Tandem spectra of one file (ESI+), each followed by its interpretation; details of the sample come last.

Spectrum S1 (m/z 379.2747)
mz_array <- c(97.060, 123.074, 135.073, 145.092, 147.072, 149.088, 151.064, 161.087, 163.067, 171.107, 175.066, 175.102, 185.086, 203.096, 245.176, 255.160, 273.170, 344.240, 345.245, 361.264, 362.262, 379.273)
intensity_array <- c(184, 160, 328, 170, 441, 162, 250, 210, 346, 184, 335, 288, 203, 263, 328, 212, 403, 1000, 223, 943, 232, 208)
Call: Neutral losses: H2O to 361.264, H2O + NH3 to 344.240. No formula scored well. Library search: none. Retention time: 5.0 min.

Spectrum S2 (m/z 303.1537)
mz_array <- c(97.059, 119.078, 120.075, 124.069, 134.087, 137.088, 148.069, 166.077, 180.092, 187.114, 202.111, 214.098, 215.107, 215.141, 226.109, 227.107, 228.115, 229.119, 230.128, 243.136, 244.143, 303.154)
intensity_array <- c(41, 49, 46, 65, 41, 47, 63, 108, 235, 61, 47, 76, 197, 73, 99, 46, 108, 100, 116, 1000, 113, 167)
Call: Candidate ion formulas, none certain: C18H23O4+, score 0.13. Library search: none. Retention time: 5.0 min.

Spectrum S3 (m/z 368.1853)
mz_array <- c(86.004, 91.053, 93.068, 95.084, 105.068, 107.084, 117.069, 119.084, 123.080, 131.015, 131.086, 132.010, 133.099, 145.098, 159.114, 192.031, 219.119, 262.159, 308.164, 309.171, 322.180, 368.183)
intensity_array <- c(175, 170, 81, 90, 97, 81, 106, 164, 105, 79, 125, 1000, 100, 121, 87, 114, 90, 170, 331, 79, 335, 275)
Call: Neutral losses: CH2O2 to 322.180, C2H4O2 to 308.164. Candidate ion formulas, none certain: C19H30NO4S+, score 0.58. If right, neutral C19H29NO4S, [M+H]+. Assuming C19H30NO4S+: assigned ions: 322.180 C18H28NO2S+, 308.164 C17H26NO2S+, 132.010 C4H6NO2S+. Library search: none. Retention time: 5.1 min.

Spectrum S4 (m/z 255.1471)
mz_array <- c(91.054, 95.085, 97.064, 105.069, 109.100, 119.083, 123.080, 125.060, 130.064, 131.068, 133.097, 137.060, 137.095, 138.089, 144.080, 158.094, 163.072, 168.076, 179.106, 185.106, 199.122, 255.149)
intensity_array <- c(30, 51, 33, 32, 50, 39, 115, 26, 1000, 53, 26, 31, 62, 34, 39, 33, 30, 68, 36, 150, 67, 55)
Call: Ion formula probably C16H19N2O+. Retention time: 5.2 min.

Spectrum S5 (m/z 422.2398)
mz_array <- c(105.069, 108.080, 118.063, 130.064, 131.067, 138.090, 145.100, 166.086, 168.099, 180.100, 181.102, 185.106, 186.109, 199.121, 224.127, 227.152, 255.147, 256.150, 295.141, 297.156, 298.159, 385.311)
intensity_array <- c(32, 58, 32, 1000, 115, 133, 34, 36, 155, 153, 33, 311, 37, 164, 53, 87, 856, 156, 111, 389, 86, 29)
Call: C25H32N3O3+; most likely C25H31N3O3 as [M+H]+. No structure assigned. A better scan would help confirm this. Retention time: 5.2 min.

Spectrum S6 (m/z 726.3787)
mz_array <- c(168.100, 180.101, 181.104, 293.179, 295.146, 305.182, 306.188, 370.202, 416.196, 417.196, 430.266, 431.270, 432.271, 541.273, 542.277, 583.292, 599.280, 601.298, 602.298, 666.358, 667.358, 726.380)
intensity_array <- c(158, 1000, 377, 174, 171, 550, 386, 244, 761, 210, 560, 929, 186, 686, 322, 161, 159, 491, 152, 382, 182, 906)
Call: Neutral losses: C2H4O2 to 666.358. No formula scored well. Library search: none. Retention time: 5.3 min.

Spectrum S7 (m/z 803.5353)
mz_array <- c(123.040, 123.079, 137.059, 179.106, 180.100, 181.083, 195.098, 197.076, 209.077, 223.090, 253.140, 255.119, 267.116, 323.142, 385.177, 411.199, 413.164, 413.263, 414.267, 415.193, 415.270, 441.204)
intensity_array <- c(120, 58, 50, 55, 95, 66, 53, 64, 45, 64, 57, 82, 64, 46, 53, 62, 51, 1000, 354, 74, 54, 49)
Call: Ion formula probably C48H76NaO8+. Retention time: 5.6 min.

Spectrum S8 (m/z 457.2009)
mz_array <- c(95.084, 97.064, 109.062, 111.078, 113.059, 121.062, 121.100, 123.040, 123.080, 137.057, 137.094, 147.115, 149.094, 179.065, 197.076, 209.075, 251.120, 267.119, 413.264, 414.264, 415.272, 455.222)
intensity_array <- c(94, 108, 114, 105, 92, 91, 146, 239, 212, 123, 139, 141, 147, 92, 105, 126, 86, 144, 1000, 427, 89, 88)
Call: Ion formula probably C20H34NaO10+. The call may need more than this one scan. Retention time: 5.7 min.

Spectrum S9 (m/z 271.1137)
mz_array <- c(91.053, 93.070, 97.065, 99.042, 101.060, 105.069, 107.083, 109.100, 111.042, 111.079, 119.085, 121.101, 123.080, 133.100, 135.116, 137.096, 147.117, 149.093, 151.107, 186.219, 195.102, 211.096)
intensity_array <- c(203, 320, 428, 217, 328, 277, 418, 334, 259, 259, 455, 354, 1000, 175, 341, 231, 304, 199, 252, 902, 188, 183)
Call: Neutral losses: C6H12O6 to 91.053. Ion formula probably C11H20NaO6+. The call may need more than this one scan. Retention time: 6.1 min.

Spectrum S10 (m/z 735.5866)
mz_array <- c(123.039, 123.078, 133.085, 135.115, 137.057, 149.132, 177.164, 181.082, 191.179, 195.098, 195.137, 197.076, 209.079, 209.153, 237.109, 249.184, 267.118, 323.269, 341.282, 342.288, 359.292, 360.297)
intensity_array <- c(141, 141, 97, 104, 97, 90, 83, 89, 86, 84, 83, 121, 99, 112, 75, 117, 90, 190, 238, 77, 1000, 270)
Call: Ion formula probably C48H79O5+. Retention time: 6.8 min.
Candidates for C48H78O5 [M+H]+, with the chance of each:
  CC(CCC(=O)OC1CCC2(C)C(CCC3C2CCC2(C)C(C(C)CCC(=O)O)CCC32)C1)C1CCC2C3CCC4CC(O)CCC4(C)C3CCC12C (23%)
  not listed (77%)

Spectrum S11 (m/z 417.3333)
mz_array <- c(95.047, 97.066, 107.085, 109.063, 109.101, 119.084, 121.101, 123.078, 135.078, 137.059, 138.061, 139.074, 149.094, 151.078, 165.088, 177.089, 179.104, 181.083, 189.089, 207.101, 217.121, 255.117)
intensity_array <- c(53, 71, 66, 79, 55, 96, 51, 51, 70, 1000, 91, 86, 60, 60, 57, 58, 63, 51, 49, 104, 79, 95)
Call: Peaks explained: 207.101 C12H15O3+, 119.084 C9H11+. Ion formula probably C27H45O3+. Retention time: 7.0 min.

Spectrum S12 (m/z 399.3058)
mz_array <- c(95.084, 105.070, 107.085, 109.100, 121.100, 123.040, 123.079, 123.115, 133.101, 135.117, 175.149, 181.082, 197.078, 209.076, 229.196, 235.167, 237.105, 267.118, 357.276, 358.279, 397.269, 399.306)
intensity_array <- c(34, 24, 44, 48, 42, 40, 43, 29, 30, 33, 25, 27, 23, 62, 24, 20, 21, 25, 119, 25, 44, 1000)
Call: Ion formula probably C21H44NaO5+. Another ion of the same compound would help confirm this. Retention time: 7.2 min.

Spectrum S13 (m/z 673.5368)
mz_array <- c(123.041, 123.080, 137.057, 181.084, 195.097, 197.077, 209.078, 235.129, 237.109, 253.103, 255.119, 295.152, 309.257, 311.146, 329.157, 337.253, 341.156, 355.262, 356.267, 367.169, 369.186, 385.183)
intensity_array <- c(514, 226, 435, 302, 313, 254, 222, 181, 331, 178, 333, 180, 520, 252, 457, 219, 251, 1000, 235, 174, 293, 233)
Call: C42H73O6+; most likely C42H72O6 as [M+H]+. No structure assigned. A better scan would help confirm this. Retention time: 9.5 min.
Candidates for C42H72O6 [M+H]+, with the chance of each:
  CCCCCCC(O)CCCCCCCCCCC(=O)OC1CCC2(C)C(CCC3C2CC(=O)C2(C)C(C(C)CCC(=O)O)CCC32)C1 (in silico) (7%)
  CCCCCCCCC=CCCCCCCCC(=O)OC1CCC2(C)C(C1)CC(O)C1C2CC(O)C2(C)C(C(C)CCC(=O)O)CCC12 (6%)
  not listed (87%)

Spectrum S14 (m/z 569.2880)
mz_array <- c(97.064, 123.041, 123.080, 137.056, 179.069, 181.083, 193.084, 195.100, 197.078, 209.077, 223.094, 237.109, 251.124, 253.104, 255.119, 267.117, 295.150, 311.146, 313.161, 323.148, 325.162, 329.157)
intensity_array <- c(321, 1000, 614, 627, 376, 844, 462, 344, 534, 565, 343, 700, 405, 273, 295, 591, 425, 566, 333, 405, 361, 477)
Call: Candidate ion formulas, none certain: C27H46NaO11+, score 0.12. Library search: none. Retention time: 9.7 min.

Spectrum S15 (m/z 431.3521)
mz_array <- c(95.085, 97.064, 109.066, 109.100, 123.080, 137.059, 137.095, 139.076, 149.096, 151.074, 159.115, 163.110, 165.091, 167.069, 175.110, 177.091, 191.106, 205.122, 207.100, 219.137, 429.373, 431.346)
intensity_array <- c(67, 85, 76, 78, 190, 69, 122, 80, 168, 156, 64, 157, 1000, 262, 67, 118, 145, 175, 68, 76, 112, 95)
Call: Small ions: 109.066 C7H9O+. Candidate ion formulas, none certain: C28H47O3+, score 0.51. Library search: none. Retention time: 10.2 min.

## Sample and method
Organism or sample type: Homo sapiens
MS platform: maXis
Material: feces (swab extract)
Extract: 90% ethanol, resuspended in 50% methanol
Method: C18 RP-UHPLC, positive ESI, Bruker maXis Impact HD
Dataset: feeding study
Tags: human, fecal, swab wash test
Repository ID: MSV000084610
